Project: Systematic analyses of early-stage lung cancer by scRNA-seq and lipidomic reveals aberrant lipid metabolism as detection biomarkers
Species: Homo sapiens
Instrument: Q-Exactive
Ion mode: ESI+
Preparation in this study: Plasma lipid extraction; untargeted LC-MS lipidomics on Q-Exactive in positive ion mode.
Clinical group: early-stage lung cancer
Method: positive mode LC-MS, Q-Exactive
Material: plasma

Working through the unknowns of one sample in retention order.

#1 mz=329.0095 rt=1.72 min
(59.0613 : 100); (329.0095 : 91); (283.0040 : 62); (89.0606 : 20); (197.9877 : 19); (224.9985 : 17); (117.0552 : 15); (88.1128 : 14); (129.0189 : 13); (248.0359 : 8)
Mass differences fit CH2O2 to 283.0040. Tentative formulas, best first: C13H11Cl2N2O4+, score 0.54. The first would be C13H10Cl2N2O4 as [M+H]+. Assuming C13H11Cl2N2O4+: peaks explained: 283.0040 C12H9Cl2N2O2+, 224.9985 C10H7Cl2N2+, 197.9877 C9H6Cl2N+, 129.0189 C5H5O4+, 117.0552 C5H9O3+, 59.0613 C2H7N2+. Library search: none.

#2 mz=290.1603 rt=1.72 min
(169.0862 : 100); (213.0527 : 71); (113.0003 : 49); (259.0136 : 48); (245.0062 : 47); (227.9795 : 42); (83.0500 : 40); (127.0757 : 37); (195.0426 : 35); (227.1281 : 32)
Best ion formula, uncertain: C13H24NO6+. Much of the strong signal is not assigned to this ion.

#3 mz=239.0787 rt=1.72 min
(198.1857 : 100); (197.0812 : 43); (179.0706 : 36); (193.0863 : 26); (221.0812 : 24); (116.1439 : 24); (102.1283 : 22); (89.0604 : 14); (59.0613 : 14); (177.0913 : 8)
Small ions: 102.1283 C6H16N+, 89.0604 C4H9O2+, 59.0613 C2H7N2+. Formula: undetermined. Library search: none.
